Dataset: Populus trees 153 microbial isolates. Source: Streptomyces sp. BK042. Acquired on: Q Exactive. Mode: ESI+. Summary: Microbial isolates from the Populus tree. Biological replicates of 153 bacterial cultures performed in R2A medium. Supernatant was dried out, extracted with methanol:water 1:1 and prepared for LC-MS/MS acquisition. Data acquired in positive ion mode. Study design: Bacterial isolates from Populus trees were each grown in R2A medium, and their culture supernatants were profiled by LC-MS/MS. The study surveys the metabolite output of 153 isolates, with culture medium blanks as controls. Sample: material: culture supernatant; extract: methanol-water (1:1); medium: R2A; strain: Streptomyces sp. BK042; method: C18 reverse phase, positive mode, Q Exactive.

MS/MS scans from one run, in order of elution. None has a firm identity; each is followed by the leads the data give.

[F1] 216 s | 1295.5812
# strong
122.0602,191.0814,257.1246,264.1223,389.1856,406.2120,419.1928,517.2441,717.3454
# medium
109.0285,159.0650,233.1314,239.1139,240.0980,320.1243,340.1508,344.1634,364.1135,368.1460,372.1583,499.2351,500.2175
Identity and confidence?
Fragments with one fitting formula: 122.0602 C7H8NO+, 109.0285 C6H5O2+. No formula scored well. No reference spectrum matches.

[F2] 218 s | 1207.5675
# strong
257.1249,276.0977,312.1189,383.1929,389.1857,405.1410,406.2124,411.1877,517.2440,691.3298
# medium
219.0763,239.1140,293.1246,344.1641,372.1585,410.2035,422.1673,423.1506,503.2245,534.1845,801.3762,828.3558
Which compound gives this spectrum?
No formula scored well. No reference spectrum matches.

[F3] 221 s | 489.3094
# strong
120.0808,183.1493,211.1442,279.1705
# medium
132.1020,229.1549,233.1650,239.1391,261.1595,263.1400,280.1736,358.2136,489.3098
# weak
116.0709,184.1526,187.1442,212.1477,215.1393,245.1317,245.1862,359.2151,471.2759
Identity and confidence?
Ion formula probably C26H41N4O5+. This scan alone may not settle the call. Confidence 0.64.
Annotated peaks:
- 120.0808: C8H10N+
- 132.1020: C6H14NO2+
- 183.1493: C10H19N2O+
- 211.1442: C11H19N2O2+
- 215.1393: C10H19N2O3+
- 229.1549: C11H21N2O3+
- 233.1650: C14H21N2O+
- 239.1391: C12H19N2O3+
- 245.1317: C19H17+
- 245.1862: C12H25N2O3+
- 261.1595: C15H21N2O2+
- 263.1400: C14H19N2O3+
- 279.1705: C15H23N2O3+
- 358.2136: C20H28N3O3+
- 489.3098: C26H41N4O5+ precursor
